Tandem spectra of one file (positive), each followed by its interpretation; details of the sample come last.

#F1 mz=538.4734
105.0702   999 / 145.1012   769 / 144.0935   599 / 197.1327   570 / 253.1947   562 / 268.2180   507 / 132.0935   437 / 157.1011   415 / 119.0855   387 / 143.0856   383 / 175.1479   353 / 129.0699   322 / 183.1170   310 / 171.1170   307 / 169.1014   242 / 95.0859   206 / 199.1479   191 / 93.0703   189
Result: Low-mass fragments fit 171.1170 C13H15+, 169.1014 C13H13+, 157.1011 C12H13+, 145.1012 C11H13+, 143.0856 C11H11+, 129.0699 C10H9+, 119.0855 C9H11+, 105.0702 C8H9+, 95.0859 C7H11+, 93.0703 C7H9+. Tentative formulas, best first: C33H65NO2P+ (100% of fragment height). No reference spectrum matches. RT 5.0 min.

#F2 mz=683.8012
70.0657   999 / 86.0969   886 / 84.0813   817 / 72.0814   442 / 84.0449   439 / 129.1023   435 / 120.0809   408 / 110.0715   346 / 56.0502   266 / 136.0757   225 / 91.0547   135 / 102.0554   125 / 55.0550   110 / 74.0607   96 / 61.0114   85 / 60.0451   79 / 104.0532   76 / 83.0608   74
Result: Low-mass fragments fit 120.0809 C8H10N+, 110.0715 C5H8N3+, 102.0554 C4H8NO2+, 91.0547 C7H7+, 86.0969 C5H12N+, 84.0813 C5H10N+, 84.0449 C4H6NO+, 83.0608 C4H7N2+, 74.0607 C3H8NO+, 72.0814 C4H10N+, 70.0657 C4H8N+, 60.0451 C2H6NO+, 56.0502 C3H6N+, 55.0550 C4H7+. Often a marker: 120.0809 (phenylalanine immonium), 110.0715 (histidine immonium), 86.0969 (leucine or isoleucine immonium); isomers are possible. No formula scored well. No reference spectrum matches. RT 2.5 min.

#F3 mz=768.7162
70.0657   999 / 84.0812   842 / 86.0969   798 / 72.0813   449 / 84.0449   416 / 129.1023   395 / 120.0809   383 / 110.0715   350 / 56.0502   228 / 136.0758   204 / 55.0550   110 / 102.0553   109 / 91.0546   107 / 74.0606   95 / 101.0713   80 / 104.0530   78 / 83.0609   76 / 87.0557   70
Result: Low-mass fragments fit 120.0809 C8H10N+, 110.0715 C5H8N3+, 102.0553 C4H8NO2+, 101.0713 C4H9N2O+, 91.0546 C7H7+, 87.0557 C3H7N2O+, 86.0969 C5H12N+, 84.0812 C5H10N+, 84.0449 C4H6NO+, 83.0609 C4H7N2+, 74.0606 C3H8NO+, 72.0813 C4H10N+, 70.0657 C4H8N+, 56.0502 C3H6N+, 55.0550 C4H7+. Often a marker: 120.0809 (phenylalanine immonium), 110.0715 (histidine immonium), 86.0969 (leucine or isoleucine immonium); isomers are possible. No formula scored well. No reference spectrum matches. RT 2.6 min.

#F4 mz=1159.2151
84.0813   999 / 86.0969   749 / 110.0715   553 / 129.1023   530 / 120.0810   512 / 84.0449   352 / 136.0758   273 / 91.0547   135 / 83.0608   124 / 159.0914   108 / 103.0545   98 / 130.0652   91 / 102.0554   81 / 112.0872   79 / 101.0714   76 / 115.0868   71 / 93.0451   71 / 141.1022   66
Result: Low-mass fragments fit 159.0914 C10H11N2+, 130.0652 C9H8N+, 120.0810 C8H10N+, 115.0868 C5H11N2O+, 112.0872 C5H10N3+, 110.0715 C5H8N3+, 103.0545 C8H7+, 102.0554 C4H8NO2+, 101.0714 C4H9N2O+, 93.0451 C5H5N2+, 91.0547 C7H7+, 86.0969 C5H12N+, 84.0813 C5H10N+, 84.0449 C4H6NO+, 83.0608 C4H7N2+. Often a marker: 120.0810 (phenylalanine immonium), 110.0715 (histidine immonium), 86.0969 (leucine or isoleucine immonium); isomers are possible. No formula scored well. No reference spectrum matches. RT 2.6 min.

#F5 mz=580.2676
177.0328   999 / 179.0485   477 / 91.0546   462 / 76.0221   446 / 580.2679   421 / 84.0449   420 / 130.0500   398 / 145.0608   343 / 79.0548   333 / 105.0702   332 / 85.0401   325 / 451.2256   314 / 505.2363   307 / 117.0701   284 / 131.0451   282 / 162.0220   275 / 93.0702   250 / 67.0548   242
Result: Mass differences fit C5H7NO3 to 451.2256. Low-mass fragments fit 145.0608 C5H9N2O3+, 130.0500 C5H8NO3+, 117.0701 C9H9+, 105.0702 C8H9+, 93.0702 C7H9+, 91.0546 C7H7+, 85.0401 C3H5N2O+, 84.0449 C4H6NO+, 79.0548 C6H7+, 67.0548 C5H7+. Often a marker: 91.0546 (benzyl or tropylium), 84.0449 (glutamate or glutamine fragment); isomers are possible. Tentative formulas, best first: C28H42N3O8S+ (100% of fragment height). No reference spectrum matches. RT 2.7 min.

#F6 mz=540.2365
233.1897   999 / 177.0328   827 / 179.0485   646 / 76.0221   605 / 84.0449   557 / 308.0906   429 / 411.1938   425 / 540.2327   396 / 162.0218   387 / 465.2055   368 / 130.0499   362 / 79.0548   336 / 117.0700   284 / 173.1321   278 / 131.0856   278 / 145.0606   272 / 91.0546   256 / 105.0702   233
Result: C25H38N3O8S+; most likely C25H37N3O8S as [M+H]+. No structure assigned. Class: Carboxylic acids and derivatives. Estimated probability 0.83. RT 2.6 min.
Structure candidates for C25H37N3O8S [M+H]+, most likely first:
NC(CCC(=O)NC(CSC(C#CC#CCCCCCCCCO)CC=O)C(=O)NCC(=O)O)C(=O)O (in silico) (0.16)
something else (0.84)
Peak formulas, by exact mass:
76.0221 = C2H6NS+
79.0548 = C6H7+
84.0449 = C4H6NO+
91.0546 = C7H7+
105.0702 = C8H9+
117.0700 = C9H9+
130.0499 = C5H8NO3+
131.0856 = C10H11+
145.0606 = C5H9N2O3+
162.0218 = C5H8NO3S+
173.1321 = C13H17+
177.0328 = C5H9N2O3S+
179.0485 = C5H11N2O3S+
308.0906 = C10H18N3O6S+
411.1938 = C23H27N2O5+
465.2055 = C23H33N2O6S+ loss of C2H5NO2
540.2327 = precursor

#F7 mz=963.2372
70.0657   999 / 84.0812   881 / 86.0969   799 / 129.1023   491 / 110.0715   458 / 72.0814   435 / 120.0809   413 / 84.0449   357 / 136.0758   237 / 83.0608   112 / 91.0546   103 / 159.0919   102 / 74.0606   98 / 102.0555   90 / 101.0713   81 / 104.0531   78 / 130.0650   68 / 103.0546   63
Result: Low-mass fragments fit 159.0919 C10H11N2+, 130.0650 C9H8N+, 120.0809 C8H10N+, 110.0715 C5H8N3+, 103.0546 C8H7+, 102.0555 C4H8NO2+, 101.0713 C4H9N2O+, 91.0546 C7H7+, 86.0969 C5H12N+, 84.0812 C5H10N+, 84.0449 C4H6NO+, 83.0608 C4H7N2+, 74.0606 C3H8NO+, 72.0814 C4H10N+, 70.0657 C4H8N+. Often a marker: 120.0809 (phenylalanine immonium), 110.0715 (histidine immonium), 86.0969 (leucine or isoleucine immonium); isomers are possible. No formula scored well. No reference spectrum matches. RT 5.9 min.

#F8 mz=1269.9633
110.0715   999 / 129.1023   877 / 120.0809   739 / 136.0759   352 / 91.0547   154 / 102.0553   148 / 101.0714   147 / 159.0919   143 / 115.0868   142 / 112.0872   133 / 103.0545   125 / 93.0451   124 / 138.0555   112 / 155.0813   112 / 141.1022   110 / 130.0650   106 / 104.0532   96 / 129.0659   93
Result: Low-mass fragments fit 159.0919 C10H11N2+, 138.0555 C7H8NO2+, 130.0650 C9H8N+, 129.0659 C5H9N2O2+, 120.0809 C8H10N+, 115.0868 C5H11N2O+, 112.0872 C5H10N3+, 110.0715 C5H8N3+, 103.0545 C8H7+, 102.0553 C4H8NO2+, 101.0714 C4H9N2O+, 93.0451 C5H5N2+, 91.0547 C7H7+. Often a marker: 120.0809 (phenylalanine immonium), 110.0715 (histidine immonium), 91.0547 (benzyl or tropylium); isomers are possible. No formula scored well. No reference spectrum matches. RT 2.6 min.

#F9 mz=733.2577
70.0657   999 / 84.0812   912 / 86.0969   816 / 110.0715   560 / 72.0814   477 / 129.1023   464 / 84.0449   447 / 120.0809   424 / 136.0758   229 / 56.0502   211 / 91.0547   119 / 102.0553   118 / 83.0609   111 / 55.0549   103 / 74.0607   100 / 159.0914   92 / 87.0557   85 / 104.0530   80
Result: Low-mass fragments fit 159.0914 C10H11N2+, 120.0809 C8H10N+, 110.0715 C5H8N3+, 102.0553 C4H8NO2+, 91.0547 C7H7+, 87.0557 C3H7N2O+, 86.0969 C5H12N+, 84.0812 C5H10N+, 84.0449 C4H6NO+, 83.0609 C4H7N2+, 74.0607 C3H8NO+, 72.0814 C4H10N+, 70.0657 C4H8N+, 56.0502 C3H6N+, 55.0549 C4H7+. Often a marker: 120.0809 (phenylalanine immonium), 110.0715 (histidine immonium), 84.0812 (lysine or pipecolate immonium); isomers are possible. No formula scored well. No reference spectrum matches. RT 5.9 min.

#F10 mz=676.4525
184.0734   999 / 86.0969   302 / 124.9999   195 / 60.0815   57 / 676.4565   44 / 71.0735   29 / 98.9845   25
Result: Tentative composition C35H67NO9P+. RT 3.0 min.
Peak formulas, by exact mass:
60.0815 = C3H10N+
86.0969 = C5H12N+
124.9999 = C2H6O4P+
184.0734 = C5H15NO4P+
676.4565 = precursor

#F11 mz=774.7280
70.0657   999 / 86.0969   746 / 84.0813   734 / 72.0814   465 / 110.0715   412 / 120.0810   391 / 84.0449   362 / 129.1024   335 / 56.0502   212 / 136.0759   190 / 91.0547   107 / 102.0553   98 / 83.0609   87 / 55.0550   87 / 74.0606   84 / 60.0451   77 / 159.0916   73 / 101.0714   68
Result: Low-mass fragments fit 159.0916 C10H11N2+, 120.0810 C8H10N+, 110.0715 C5H8N3+, 102.0553 C4H8NO2+, 101.0714 C4H9N2O+, 91.0547 C7H7+, 86.0969 C5H12N+, 84.0813 C5H10N+, 84.0449 C4H6NO+, 83.0609 C4H7N2+, 74.0606 C3H8NO+, 72.0814 C4H10N+, 70.0657 C4H8N+, 60.0451 C2H6NO+, 56.0502 C3H6N+, 55.0550 C4H7+. Often a marker: 120.0810 (phenylalanine immonium), 110.0715 (histidine immonium), 86.0969 (leucine or isoleucine immonium); isomers are possible. No formula scored well. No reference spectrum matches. RT 2.6 min.

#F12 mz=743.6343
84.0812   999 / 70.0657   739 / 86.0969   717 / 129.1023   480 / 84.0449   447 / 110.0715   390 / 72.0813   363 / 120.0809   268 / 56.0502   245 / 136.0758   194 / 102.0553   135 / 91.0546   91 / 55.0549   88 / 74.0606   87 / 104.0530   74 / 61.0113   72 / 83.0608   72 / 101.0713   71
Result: Low-mass fragments fit 120.0809 C8H10N+, 110.0715 C5H8N3+, 102.0553 C4H8NO2+, 101.0713 C4H9N2O+, 91.0546 C7H7+, 86.0969 C5H12N+, 84.0812 C5H10N+, 84.0449 C4H6NO+, 83.0608 C4H7N2+, 74.0606 C3H8NO+, 72.0813 C4H10N+, 70.0657 C4H8N+, 56.0502 C3H6N+, 55.0549 C4H7+. Often a marker: 120.0809 (phenylalanine immonium), 110.0715 (histidine immonium), 86.0969 (leucine or isoleucine immonium); isomers are possible. No formula scored well. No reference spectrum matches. RT 6.0 min.

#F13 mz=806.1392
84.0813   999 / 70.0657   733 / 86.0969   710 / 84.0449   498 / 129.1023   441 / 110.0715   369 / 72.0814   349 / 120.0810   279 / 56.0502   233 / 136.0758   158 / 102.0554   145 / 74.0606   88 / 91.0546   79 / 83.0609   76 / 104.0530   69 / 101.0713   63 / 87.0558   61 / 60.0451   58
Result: Low-mass fragments fit 120.0810 C8H10N+, 110.0715 C5H8N3+, 102.0554 C4H8NO2+, 101.0713 C4H9N2O+, 91.0546 C7H7+, 87.0558 C3H7N2O+, 86.0969 C5H12N+, 84.0813 C5H10N+, 84.0449 C4H6NO+, 83.0609 C4H7N2+, 74.0606 C3H8NO+, 72.0814 C4H10N+, 70.0657 C4H8N+, 60.0451 C2H6NO+, 56.0502 C3H6N+. Often a marker: 120.0810 (phenylalanine immonium), 110.0715 (histidine immonium), 84.0813 (lysine or pipecolate immonium); isomers are possible. No formula scored well. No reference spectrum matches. RT 6.0 min.

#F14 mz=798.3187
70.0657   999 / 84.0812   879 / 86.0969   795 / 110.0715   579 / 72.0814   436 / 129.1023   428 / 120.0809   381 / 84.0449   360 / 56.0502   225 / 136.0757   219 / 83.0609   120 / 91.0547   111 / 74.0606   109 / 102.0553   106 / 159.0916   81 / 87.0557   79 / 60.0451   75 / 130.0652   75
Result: Low-mass fragments fit 159.0916 C10H11N2+, 130.0652 C9H8N+, 120.0809 C8H10N+, 110.0715 C5H8N3+, 102.0553 C4H8NO2+, 91.0547 C7H7+, 87.0557 C3H7N2O+, 86.0969 C5H12N+, 84.0812 C5H10N+, 84.0449 C4H6NO+, 83.0609 C4H7N2+, 74.0606 C3H8NO+, 72.0814 C4H10N+, 70.0657 C4H8N+, 60.0451 C2H6NO+, 56.0502 C3H6N+. Often a marker: 120.0809 (phenylalanine immonium), 110.0715 (histidine immonium), 84.0812 (lysine or pipecolate immonium); isomers are possible. No formula scored well. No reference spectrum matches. RT 5.8 min.

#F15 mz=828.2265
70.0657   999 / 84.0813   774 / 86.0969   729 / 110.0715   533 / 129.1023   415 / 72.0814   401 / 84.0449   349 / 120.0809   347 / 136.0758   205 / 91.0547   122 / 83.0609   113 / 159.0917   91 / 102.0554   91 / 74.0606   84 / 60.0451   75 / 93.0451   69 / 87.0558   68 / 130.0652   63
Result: Low-mass fragments fit 159.0917 C10H11N2+, 130.0652 C9H8N+, 120.0809 C8H10N+, 110.0715 C5H8N3+, 102.0554 C4H8NO2+, 93.0451 C5H5N2+, 91.0547 C7H7+, 87.0558 C3H7N2O+, 86.0969 C5H12N+, 84.0813 C5H10N+, 84.0449 C4H6NO+, 83.0609 C4H7N2+, 74.0606 C3H8NO+, 72.0814 C4H10N+, 70.0657 C4H8N+, 60.0451 C2H6NO+. Often a marker: 120.0809 (phenylalanine immonium), 110.0715 (histidine immonium), 84.0813 (lysine or pipecolate immonium); isomers are possible. No formula scored well. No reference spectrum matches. RT 5.8 min.

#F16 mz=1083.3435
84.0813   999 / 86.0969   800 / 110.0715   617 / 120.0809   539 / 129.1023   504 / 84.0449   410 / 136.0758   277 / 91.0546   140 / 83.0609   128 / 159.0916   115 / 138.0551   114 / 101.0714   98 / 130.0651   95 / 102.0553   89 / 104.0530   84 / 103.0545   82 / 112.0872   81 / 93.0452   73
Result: Low-mass fragments fit 159.0916 C10H11N2+, 130.0651 C9H8N+, 120.0809 C8H10N+, 112.0872 C5H10N3+, 110.0715 C5H8N3+, 103.0545 C8H7+, 102.0553 C4H8NO2+, 101.0714 C4H9N2O+, 93.0452 C5H5N2+, 91.0546 C7H7+, 86.0969 C5H12N+, 84.0813 C5H10N+, 84.0449 C4H6NO+, 83.0609 C4H7N2+. Often a marker: 120.0809 (phenylalanine immonium), 110.0715 (histidine immonium), 86.0969 (leucine or isoleucine immonium); isomers are possible. No formula scored well. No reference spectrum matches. RT 2.6 min.

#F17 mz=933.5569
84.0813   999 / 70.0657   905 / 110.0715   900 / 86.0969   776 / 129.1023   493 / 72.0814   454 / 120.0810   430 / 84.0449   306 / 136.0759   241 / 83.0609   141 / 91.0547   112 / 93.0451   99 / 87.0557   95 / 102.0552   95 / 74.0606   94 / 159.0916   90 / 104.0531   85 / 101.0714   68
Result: Low-mass fragments fit 159.0916 C10H11N2+, 120.0810 C8H10N+, 110.0715 C5H8N3+, 102.0552 C4H8NO2+, 101.0714 C4H9N2O+, 93.0451 C5H5N2+, 91.0547 C7H7+, 87.0557 C3H7N2O+, 86.0969 C5H12N+, 84.0813 C5H10N+, 84.0449 C4H6NO+, 83.0609 C4H7N2+, 74.0606 C3H8NO+, 72.0814 C4H10N+, 70.0657 C4H8N+. Often a marker: 120.0810 (phenylalanine immonium), 110.0715 (histidine immonium), 86.0969 (leucine or isoleucine immonium); isomers are possible. No formula scored well. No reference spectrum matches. RT 5.9 min.

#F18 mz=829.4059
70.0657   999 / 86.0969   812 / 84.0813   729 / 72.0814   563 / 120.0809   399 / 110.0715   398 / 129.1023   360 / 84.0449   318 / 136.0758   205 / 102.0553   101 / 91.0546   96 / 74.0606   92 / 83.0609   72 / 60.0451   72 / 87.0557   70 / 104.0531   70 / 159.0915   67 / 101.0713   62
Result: Low-mass fragments fit 159.0915 C10H11N2+, 120.0809 C8H10N+, 110.0715 C5H8N3+, 102.0553 C4H8NO2+, 101.0713 C4H9N2O+, 91.0546 C7H7+, 87.0557 C3H7N2O+, 86.0969 C5H12N+, 84.0813 C5H10N+, 84.0449 C4H6NO+, 83.0609 C4H7N2+, 74.0606 C3H8NO+, 72.0814 C4H10N+, 70.0657 C4H8N+, 60.0451 C2H6NO+. Often a marker: 120.0809 (phenylalanine immonium), 110.0715 (histidine immonium), 86.0969 (leucine or isoleucine immonium); isomers are possible. No formula scored well. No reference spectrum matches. RT 2.6 min.

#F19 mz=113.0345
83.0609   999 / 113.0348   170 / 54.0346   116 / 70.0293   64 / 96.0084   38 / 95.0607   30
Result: C4H5N2O2+; most likely C4H4N2O2 as [M+H]+. No structure assigned. Some main peaks are unassigned, so the spectrum may be mixed. RT 4.1 min.

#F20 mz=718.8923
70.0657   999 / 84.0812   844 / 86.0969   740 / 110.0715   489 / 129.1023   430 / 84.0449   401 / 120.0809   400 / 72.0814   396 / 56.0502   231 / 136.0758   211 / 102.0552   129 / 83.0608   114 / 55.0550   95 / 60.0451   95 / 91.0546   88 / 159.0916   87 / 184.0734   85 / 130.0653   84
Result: Low-mass fragments fit 159.0916 C10H11N2+, 130.0653 C9H8N+, 120.0809 C8H10N+, 110.0715 C5H8N3+, 102.0552 C4H8NO2+, 91.0546 C7H7+, 86.0969 C5H12N+, 84.0812 C5H10N+, 84.0449 C4H6NO+, 83.0608 C4H7N2+, 72.0814 C4H10N+, 70.0657 C4H8N+, 60.0451 C2H6NO+, 56.0502 C3H6N+, 55.0550 C4H7+. Often a marker: 120.0809 (phenylalanine immonium), 110.0715 (histidine immonium), 84.0812 (lysine or pipecolate immonium); isomers are possible. No formula scored well. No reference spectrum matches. RT 5.9 min.

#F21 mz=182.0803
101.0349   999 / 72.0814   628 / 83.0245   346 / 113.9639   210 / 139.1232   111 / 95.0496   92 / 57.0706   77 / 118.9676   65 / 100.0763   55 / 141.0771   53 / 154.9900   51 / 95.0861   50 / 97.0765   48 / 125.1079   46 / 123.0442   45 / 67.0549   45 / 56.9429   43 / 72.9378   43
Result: Tentative composition C9H12NO3+. Some main peaks are unassigned, so the spectrum may be mixed. RT 5.3 min.

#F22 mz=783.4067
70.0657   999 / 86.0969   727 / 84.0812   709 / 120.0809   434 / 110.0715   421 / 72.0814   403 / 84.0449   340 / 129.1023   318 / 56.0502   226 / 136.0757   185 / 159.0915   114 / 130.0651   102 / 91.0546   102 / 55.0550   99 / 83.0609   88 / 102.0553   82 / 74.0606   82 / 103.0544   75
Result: Low-mass fragments fit 159.0915 C10H11N2+, 130.0651 C9H8N+, 120.0809 C8H10N+, 110.0715 C5H8N3+, 103.0544 C8H7+, 102.0553 C4H8NO2+, 91.0546 C7H7+, 86.0969 C5H12N+, 84.0812 C5H10N+, 84.0449 C4H6NO+, 83.0609 C4H7N2+, 74.0606 C3H8NO+, 72.0814 C4H10N+, 70.0657 C4H8N+, 56.0502 C3H6N+, 55.0550 C4H7+. Often a marker: 120.0809 (phenylalanine immonium), 110.0715 (histidine immonium), 86.0969 (leucine or isoleucine immonium); isomers are possible. No formula scored well. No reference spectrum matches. RT 2.5 min.

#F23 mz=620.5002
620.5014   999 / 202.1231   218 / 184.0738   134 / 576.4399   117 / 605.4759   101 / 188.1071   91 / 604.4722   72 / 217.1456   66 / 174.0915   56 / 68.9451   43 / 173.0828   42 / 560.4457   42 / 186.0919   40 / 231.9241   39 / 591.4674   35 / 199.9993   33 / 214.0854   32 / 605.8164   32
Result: Tentative composition C34H71NO6P+. Estimated probability 0.73. RT 4.2 min.
Peak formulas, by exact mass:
174.0915 = C11H12NO+
184.0738 = C5H15NO4P+
186.0919 = C12H12NO+
188.1071 = C12H14NO+
202.1231 = C13H16NO+
214.0854 = C6H17NO5P+
217.1456 = C14H19NO+•
560.4457 = C31H63NO5P+ loss of C3H8O
576.4399 = C31H63NO6P+ loss of C3H8
604.4722 = C33H67NO6P+ loss of CH4
620.5014 = precursor

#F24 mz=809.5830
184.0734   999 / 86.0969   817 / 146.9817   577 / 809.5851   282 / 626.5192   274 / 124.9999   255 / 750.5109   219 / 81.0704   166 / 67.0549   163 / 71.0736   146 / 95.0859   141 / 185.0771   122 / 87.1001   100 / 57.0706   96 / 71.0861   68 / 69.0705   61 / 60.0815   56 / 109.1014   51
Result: Mass differences fit C3H9N to 750.5109. Low-mass fragments fit 109.1014 C8H13+, 95.0859 C7H11+, 86.0969 C5H12N+, 81.0704 C6H9+, 71.0861 C5H11+, 69.0705 C5H9+, 67.0549 C5H7+, 60.0815 C3H10N+, 57.0706 C4H9+. No formula scored well. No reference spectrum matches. RT 4.6 min.

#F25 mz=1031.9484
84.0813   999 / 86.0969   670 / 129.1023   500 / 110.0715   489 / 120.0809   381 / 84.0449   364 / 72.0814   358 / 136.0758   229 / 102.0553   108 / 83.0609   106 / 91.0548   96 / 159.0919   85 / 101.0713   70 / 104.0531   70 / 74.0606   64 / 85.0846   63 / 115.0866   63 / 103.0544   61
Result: Low-mass fragments fit 159.0919 C10H11N2+, 120.0809 C8H10N+, 115.0866 C5H11N2O+, 110.0715 C5H8N3+, 103.0544 C8H7+, 102.0553 C4H8NO2+, 101.0713 C4H9N2O+, 91.0548 C7H7+, 86.0969 C5H12N+, 84.0813 C5H10N+, 84.0449 C4H6NO+, 83.0609 C4H7N2+, 74.0606 C3H8NO+, 72.0814 C4H10N+. Often a marker: 120.0809 (phenylalanine immonium), 110.0715 (histidine immonium), 86.0969 (leucine or isoleucine immonium); isomers are possible. No formula scored well. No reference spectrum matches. RT 6.0 min.

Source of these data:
Organism or sample type: Golden Syrian hamster
Mass spectrometer: Q Exactive Plus
Run details: material: liver; health: uninfected; treatment: no antibiotics; method: C8 column, positive mode, Q Exactive Plus
Project: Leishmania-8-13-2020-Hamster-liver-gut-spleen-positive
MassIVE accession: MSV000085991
